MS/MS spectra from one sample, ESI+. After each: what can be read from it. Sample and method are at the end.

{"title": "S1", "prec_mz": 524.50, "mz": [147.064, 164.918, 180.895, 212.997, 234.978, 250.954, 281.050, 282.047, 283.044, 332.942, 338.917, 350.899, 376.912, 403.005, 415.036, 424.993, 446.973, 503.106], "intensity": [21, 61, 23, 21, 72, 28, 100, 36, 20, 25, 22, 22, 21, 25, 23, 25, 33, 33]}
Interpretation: Likely siloxane background ion. This scan alone may not settle the call. Retention 2.6 min.

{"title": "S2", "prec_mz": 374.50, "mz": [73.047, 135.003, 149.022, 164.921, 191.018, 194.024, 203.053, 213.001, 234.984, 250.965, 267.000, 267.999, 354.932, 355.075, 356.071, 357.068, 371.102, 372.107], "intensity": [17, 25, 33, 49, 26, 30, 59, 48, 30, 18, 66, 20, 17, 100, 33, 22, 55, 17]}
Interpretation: Likely siloxane background ion. This scan alone may not settle the call. Retention 2.6 min.

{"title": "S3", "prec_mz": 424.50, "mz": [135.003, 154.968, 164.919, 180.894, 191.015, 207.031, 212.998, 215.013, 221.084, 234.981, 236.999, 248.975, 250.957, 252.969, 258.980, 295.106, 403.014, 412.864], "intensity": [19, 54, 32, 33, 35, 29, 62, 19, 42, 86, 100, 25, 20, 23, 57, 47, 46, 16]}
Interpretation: Likely siloxane background ion. This scan alone may not settle the call. Retention 2.6 min.

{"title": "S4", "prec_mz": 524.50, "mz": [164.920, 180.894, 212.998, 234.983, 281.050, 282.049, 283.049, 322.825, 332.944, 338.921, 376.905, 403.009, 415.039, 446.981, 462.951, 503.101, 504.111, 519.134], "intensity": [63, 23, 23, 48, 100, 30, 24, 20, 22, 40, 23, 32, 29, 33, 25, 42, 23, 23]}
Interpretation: Likely siloxane background ion. This scan alone may not settle the call. Retention 2.6 min.

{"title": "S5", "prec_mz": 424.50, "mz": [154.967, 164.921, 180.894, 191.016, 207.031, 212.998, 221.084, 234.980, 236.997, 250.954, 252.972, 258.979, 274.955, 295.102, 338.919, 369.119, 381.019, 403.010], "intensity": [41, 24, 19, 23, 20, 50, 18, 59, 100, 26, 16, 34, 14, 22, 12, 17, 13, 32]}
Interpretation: Likely siloxane background ion. This scan alone may not settle the call. Retention 2.6 min.

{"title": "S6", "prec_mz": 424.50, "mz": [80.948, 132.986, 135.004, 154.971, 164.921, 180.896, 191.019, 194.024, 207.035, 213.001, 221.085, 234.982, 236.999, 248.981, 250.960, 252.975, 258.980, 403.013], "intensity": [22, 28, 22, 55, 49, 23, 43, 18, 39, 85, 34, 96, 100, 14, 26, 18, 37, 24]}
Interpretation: Likely siloxane background ion. This scan alone may not settle the call. Retention 2.6 min.

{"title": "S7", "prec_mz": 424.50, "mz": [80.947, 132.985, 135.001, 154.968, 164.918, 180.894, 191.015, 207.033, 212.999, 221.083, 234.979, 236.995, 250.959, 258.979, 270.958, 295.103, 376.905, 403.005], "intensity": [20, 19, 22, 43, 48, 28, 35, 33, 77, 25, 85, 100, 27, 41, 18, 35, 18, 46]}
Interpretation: Likely siloxane background ion. This scan alone may not settle the call. Retention 2.6 min.

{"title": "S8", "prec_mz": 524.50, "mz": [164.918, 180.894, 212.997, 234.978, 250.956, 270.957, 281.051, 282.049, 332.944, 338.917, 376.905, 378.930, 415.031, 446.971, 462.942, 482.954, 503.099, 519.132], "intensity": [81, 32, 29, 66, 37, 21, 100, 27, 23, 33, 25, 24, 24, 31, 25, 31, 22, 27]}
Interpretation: Likely siloxane background ion. This scan alone may not settle the call. Retention 2.6 min.

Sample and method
Species: Homo sapiens
MS platform: TripleTOF 5600+
Study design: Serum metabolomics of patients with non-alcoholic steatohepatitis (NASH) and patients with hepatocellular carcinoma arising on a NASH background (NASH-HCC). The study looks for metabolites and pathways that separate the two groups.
Material: serum
Clinical group: NASH with hepatocellular carcinoma
Method: SWATH positive mode
Data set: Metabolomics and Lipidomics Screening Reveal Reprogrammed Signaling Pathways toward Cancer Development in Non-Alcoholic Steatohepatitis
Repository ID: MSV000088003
